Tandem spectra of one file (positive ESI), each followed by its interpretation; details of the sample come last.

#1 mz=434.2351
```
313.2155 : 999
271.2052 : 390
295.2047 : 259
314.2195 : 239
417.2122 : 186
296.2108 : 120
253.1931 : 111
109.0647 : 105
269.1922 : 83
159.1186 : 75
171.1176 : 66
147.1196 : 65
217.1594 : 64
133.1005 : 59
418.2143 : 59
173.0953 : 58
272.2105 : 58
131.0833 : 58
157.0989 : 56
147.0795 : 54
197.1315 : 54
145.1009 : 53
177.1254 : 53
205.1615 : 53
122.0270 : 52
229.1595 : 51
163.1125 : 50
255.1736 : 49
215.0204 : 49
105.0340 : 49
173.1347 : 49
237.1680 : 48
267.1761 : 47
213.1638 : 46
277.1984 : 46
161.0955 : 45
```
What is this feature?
Tentative composition C24H36NO4S+. Eluted at 4.1 min.
Peak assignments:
  m/z 313.2155 C21H29O2+ (loss of C3H7NO2S)
  m/z 295.2047 C21H27O+ (loss of C3H9NO3S)
  m/z 277.1984 C18H29S+ (loss of C6H7NO4)
  m/z 271.2052 C19H27O+ (loss of C5H9NO3S)
  m/z 269.1922 C16H29OS+ (loss of C8H7NO3)
  m/z 255.1736 C18H23O+ (loss of C6H13NO3S)
  m/z 213.1638 C16H21+
  m/z 205.1615 C11H25OS+
  m/z 197.1315 C15H17+
  m/z 173.1347 C10H21S+
  m/z 173.0953 C12H13O+
  m/z 161.0955 C11H13O+
  m/z 147.1196 C8H19S+
  m/z 147.0795 C10H11O+
  m/z 145.1009 C11H13+
  m/z 133.1005 C10H13+
  m/z 122.0270 C3H8NO2S+
  m/z 109.0647 C7H9O+
  m/z 105.0340 C7H5O+

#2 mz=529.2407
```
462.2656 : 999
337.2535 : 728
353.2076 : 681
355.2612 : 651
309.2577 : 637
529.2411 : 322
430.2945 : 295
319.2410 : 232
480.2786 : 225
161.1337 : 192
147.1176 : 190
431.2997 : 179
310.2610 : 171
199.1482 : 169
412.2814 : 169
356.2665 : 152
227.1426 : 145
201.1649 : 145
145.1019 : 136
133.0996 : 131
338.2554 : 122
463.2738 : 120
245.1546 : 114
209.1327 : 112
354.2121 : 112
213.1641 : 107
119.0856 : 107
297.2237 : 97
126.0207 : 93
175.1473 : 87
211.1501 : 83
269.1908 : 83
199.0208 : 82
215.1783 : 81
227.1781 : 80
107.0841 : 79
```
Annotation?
Tentative composition C27H38NaO9+. Eluted at 4.4 min.

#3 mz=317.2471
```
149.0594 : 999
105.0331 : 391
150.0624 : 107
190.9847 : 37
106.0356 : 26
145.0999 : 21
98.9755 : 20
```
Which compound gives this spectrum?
Composition C21H33O2+; not identified further. A better scan would help confirm this. Eluted at 4.7 min.
Peak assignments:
  m/z 149.0594 C9H9O2+ (loss of C12H24)
  m/z 105.0331 C7H5O+

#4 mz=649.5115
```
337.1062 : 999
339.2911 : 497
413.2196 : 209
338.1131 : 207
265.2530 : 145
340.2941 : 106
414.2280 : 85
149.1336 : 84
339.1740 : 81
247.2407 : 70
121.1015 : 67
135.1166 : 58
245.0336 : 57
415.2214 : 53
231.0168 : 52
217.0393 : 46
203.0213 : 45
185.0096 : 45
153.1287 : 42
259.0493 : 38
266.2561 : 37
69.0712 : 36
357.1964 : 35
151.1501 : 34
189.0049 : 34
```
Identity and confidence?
Fragments with one fitting formula: 135.1166 C10H15+, 121.1015 C9H13+. No confident formula. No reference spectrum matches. Eluted at 10.1 min.

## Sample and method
Source: Homo sapiens
Acquired on: maXis
Preparation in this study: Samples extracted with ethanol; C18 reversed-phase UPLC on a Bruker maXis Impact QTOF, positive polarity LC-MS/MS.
Method: C18 RP-UPLC maXis Impact positive mode
Material: feces
Clinical group: healthy late preterm infant
Keywords: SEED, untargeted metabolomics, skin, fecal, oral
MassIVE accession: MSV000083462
